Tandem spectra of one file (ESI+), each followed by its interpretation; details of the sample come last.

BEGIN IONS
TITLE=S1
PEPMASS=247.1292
84.045 50 C4H6NO+
85.026 6
86.064 10
96.040 10
98.060 19 C5H8NO+
102.055 14 C4H8NO2+
108.045 8 C6H6NO+
115.056 10
118.085 14
120.081 14 C8H10N+
126.055 43 C6H8NO2+
127.037 13
130.048 16
131.057 8
138.052 35
138.093 6
144.065 18 C6H10NO3+
150.075 7
154.126 8
156.102 31 C8H14NO2+ loss of C2H5NO3
172.079 10
182.118 11
184.097 100 C9H14NO3+ loss of CH5NO2
185.099 14
186.115 8
190.074 7
200.125 33
230.102 10 C10H16NO5+ loss of NH3
END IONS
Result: Ion C10H19N2O5+, likely [M+H]+ of C10H18N2O5; structure open. (p = 0.76). Retention time: 0.4 min.
Ranked candidates for C10H18N2O5 [M+H]+: gamma-glutamylvaline, CC(C)C(NC(=O)CCC(N)C(=O)O)C(=O)O, p=0.34 | 2-amino-5-[[(1S)-1-carboxybutyl]amino]-5-oxopentanoic acid, CCCC(NC(=O)CCC(N)C(=O)O)C(=O)O, p=0.06 | other, p=0.60

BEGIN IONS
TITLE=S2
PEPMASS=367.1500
130.064 15
136.061 13
143.073 8
144.080 30 C10H10N+
146.060 97 C9H8NO+
154.053 10 C10H6N2+•
156.079 24
158.094 14
159.096 8
160.073 9
162.076 19 C6H12NO4+
170.057 11 C8H10O4+•
172.063 8
188.070 100 C11H10NO2+
189.072 23
192.053 21 C9H8N2O3+•
202.073 10 C11H10N2O2+•
206.064 10
218.063 8
229.098 21 C13H13N2O2+
234.062 11
240.101 8 C15H14NO2+
252.072 64
253.079 8
258.116 17
303.134 26 C16H19N2O4+ loss of CH2O2 + H2O
305.144 8
332.110 37
END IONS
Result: [M+H]+ of C17H22N2O7; probably 1-beta-D-Glucopyranosyl-L-tryptophan, NC(Cc1cn(C2OC(CO)C(O)C(O)C2O)c2ccccc12)C(=O)O or a near isomer. (p = 0.78). Retention time: 0.8 min.
Ranked candidates for C17H22N2O7 [M+H]+: 1-beta-D-Glucopyranosyl-L-tryptophan, NC(Cc1cn(C2OC(CO)C(O)C(O)C2O)c2ccccc12)C(=O)O, p=0.46 | Tryptophan 2-C-mannoside, NC(Cc1c(C2OC(CO)C(O)C(O)C2O)[nH]c2ccccc12)C(=O)O, p=0.09 | NC(Cc1c[nH]c2ccccc12)C(=O)OC1C(O)OC(CO)C(O)C1O, p=0.04 | other, p=0.41

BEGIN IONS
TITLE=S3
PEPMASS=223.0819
91.056 25
94.048 6
102.057 7
110.033 12
112.049 7
115.055 7
117.062 9
118.066 6 C8H8N+
119.037 7
119.073 35 C8H9N+•
126.039 6
128.052 6
130.065 16
134.058 5
135.090 6
136.012 19
136.054 8
137.046 100 C5H5N4O+ loss of C4H6O2
143.073 8
146.059 28
148.056 6
153.040 41 C5H5N4O2+ loss of C4H6O
154.025 15 C5H4N3O3+ loss of C4H7N
158.097 29
176.071 7
176.104 17
178.050 6
207.082 6
END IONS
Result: Ion formula probably C9H11N4O3+. (p = 0.56). Retention time: 0.6 min.

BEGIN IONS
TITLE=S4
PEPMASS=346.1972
86.095 10
103.070 6
108.083 7
110.071 10 C5H8N3+
126.095 7
132.103 8
150.091 13 C9H12NO+
152.106 7
153.110 7
154.055 7
158.081 8 C7H12NO3+
164.103 7 C5H14N3O3+
171.073 11
184.092 10 C4H14N3O5+
185.092 7 C8H13N2O3+
185.167 18
186.112 100 C9H16NO3+
187.115 18
196.060 8
198.075 11 C9H12NO4+
204.127 9
212.091 9 C10H14NO4+
213.088 10
247.129 13 C10H19N2O5+ loss of C5H9NO
283.164 9 C14H23N2O4+ loss of CH5NO2
293.153 16
311.158 7
312.161 8
END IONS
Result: Ion formula probably C15H28N3O6+. This spectrum alone may not be enough to confirm it. (p = 0.57). Retention time: 0.6 min.

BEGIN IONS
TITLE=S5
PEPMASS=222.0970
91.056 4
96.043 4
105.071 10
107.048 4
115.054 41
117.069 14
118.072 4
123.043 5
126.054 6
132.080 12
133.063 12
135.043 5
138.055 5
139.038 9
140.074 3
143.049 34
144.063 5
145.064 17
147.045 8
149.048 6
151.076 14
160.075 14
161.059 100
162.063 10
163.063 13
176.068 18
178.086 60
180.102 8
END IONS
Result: Ion formula C8H16NO6+; adduct and structure open. This scan alone may not settle the call. Much of the strong signal is not assigned to this ion. Retention time: 0.3 min.

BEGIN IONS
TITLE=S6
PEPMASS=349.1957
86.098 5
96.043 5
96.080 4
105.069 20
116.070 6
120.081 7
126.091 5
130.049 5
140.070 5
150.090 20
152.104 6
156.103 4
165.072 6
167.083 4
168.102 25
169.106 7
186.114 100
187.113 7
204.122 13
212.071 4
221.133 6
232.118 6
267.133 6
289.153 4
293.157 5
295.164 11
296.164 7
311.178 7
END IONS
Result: Ion formula probably C15H29N2O7+. This scan alone may not settle the call. Retention time: 0.6 min.

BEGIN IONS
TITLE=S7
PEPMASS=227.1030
70.065 10 C4H8N+
84.078 14
86.095 16 C5H12N+
93.067 6
98.060 7 C5H8NO+
98.090 6
108.065 6 C3H10NO3+
115.055 7 C9H7+
116.069 55
120.081 100 C8H10N+
121.025 6 C2H5N2O4+
129.086 6
132.082 6
133.078 7
135.094 7
141.055 8 C7H9O3+ loss of C3H6N2O
141.993 8
148.090 6
148.112 5
149.059 14 C9H9O2+ loss of CH6N2O2
149.100 6
163.092 9
164.069 10
166.156 8
177.906 6
183.098 6
184.087 5
209.028 7
END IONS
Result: Ion formula probably C10H15N2O4+. (p = 0.54). Retention time: 0.8 min.

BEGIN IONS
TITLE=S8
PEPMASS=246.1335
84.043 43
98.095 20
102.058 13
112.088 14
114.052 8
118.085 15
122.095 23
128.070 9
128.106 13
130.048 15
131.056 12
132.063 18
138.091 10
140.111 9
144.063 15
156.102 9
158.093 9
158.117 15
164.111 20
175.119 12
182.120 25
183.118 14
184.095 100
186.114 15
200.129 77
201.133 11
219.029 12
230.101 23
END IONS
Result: Ion formula probably C11H20NO5+. Retention time: 0.4 min.

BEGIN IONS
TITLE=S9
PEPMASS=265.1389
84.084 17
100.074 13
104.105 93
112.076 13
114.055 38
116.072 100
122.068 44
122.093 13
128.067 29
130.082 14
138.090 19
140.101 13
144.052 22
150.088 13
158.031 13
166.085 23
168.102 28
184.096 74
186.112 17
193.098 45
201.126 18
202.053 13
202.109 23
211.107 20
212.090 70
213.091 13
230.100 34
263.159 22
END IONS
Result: Ion formula probably C10H21N2O6+. This scan alone may not settle the call. Retention time: 0.2 min.

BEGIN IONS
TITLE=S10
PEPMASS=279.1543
84.080 100 C5H10N+
87.032 27
96.043 35
102.090 49
110.059 32
116.070 37 C5H10NO2+
126.091 29 C7H12NO+
128.069 59
130.086 70 C6H12NO2+
131.057 40
132.073 33
134.059 32 C8H8NO+
138.090 27
150.088 28
161.067 29
179.116 32
180.066 34 C9H10NO3+ loss of C2H13NO3
180.102 100 C10H14NO2+ loss of CH9NO4
182.116 32
196.095 52
198.074 71
198.110 74
216.122 95 C10H18NO4+ loss of CH5NO2
225.124 99 C11H17N2O3+ loss of 3 H2O
226.071 34
242.099 33
244.118 68 C11H18NO5+ loss of H2O + NH3
262.128 30 C11H20NO6+ loss of NH3
END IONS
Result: Ion C11H23N2O6+, likely [M+H]+ of C11H22N2O6; structure open. (p = 0.88). Retention time: 0.3 min.
Ranked candidates for C11H22N2O6 [M+H]+: NC(CCCCNCC(=O)C(O)C(O)CO)C(=O)O, p=0.35 | NC(CCCCNCC1(O)OCC(O)C1O)C(=O)O, p=0.11 | other, p=0.54

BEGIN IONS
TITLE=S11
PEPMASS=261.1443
84.045 60 C4H6NO+
85.047 18
86.098 55
87.101 21
87.117 10 C6H15+
102.060 8
114.056 19 C5H8NO2+
129.101 8
130.049 100 C5H8NO3+
132.101 21 C6H14NO2+
142.050 22 C6H8NO3+
149.024 8
154.124 11
156.069 11
159.092 14 C10H11N2+
161.110 7
162.097 7
170.057 8
170.118 52 C9H16NO2+ loss of C2H5NO3
171.123 12
179.067 9
181.055 9
198.074 8
198.111 82
199.118 19
200.129 16
205.925 7
244.120 27
END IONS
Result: Tentatively gamma-Glutamylleucine, CC(C)CC(NC(=O)CCC(N)C(=O)O)C(=O)O or a related isomer (C11H20N2O5, [M+H]+). Class: Carboxylic acids and derivatives. (p = 0.59). Retention time: 0.8 min.
Ranked candidates for C11H20N2O5 [M+H]+: gamma-Glutamylleucine, CC(C)CC(NC(=O)CCC(N)C(=O)O)C(=O)O, p=0.41 | gamma-Glu-Ile, CCC(C)C(NC(=O)CCC(N)C(=O)O)C(=O)O, p=0.30 | Glu-Leu, CC(C)CC(NC(=O)C(N)CCC(=O)O)C(=O)O, p=0.05 | other, p=0.24

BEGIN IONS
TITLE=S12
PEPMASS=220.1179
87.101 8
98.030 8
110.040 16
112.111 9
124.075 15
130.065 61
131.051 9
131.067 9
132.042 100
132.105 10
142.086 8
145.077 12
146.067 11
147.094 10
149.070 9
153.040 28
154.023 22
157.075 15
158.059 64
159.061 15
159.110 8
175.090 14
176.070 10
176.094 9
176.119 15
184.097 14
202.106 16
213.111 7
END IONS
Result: Ion formula C9H18NO5+; adduct and structure open. Retention time: 0.5 min.

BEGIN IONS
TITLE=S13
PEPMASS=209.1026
92.027 2
94.064 2
104.049 2
105.072 2
108.082 3
110.036 7 C4H4N3O+ loss of C5H9NO
117.059 2
119.034 16
119.069 2
120.082 4
127.047 2
131.048 2
133.085 4
137.045 100 C5H5N4O+ loss of C4H8O
138.049 4
145.065 3
147.065 2
148.110 12
149.085 2
149.107 15
150.110 5
192.109 4
207.111 2
END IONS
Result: Ion C9H13N4O2+, likely [M+H]+ of C9H12N4O2; structure open. Class: Imidazopyrimidines. This scan alone may not settle the call. (p = 0.85). Retention time: 0.6 min.

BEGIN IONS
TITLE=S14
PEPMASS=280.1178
87.032 24
91.054 19 C7H7+
103.053 17 C8H7+
105.070 22 C8H9+
120.080 100 C8H10N+
130.064 40
132.081 50 C9H10N+
134.098 15
137.045 52 C4H9O5+
143.073 18 C10H9N+•
144.082 65
150.092 13 C9H12NO+
156.082 42 C11H10N+
162.090 36 C10H12NO+
164.093 22
166.085 20
168.066 16 C8H10NO3+
170.096 17 C12H12N+
174.090 71
175.091 14
192.102 79 C11H14NO2+ loss of C3H4O3
198.090 14
208.095 13
214.142 58
216.101 32 C13H14NO2+ loss of CH2O2 + H2O
217.102 25
234.112 83 C13H16NO3+ loss of CH2O2
235.118 17
END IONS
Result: Ion C14H18NO5+, likely [M+H]+ of C14H17NO5; structure open. This scan alone may not settle the call. (p = 0.73). Retention time: 0.5 min.

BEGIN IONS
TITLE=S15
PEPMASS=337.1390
118.066 22 C8H8N+
126.018 6 C5H4NO3+
130.064 21
132.080 21 C9H10N+
142.051 44
143.074 9
144.081 61 C10H10N+
145.083 9
146.059 92 C9H8NO+
146.093 6
147.062 10
156.082 26 C11H10N+
160.074 7
168.081 19 C12H10N+
170.058 23 C8H10O4+•
183.091 33 C12H11N2+
184.091 8
188.069 100
189.075 16
202.085 9
210.094 9
212.067 6
229.097 40 C13H13N2O2+
271.105 8
273.125 11
284.089 7
291.132 6
302.104 22
END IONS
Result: Ion C16H21N2O6+, likely [M+H]+ of C16H20N2O6; structure open. This scan alone may not settle the call. (p = 0.72). Retention time: 0.9 min.

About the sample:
Source: Mus musculus
MS platform: impact
Sample metadata: extract: methanol-water (1:1); health: healthy; material: caecum tissue; method: C18 RP-UHPLC, Bruker Maxis Impact, positive ESI
Title: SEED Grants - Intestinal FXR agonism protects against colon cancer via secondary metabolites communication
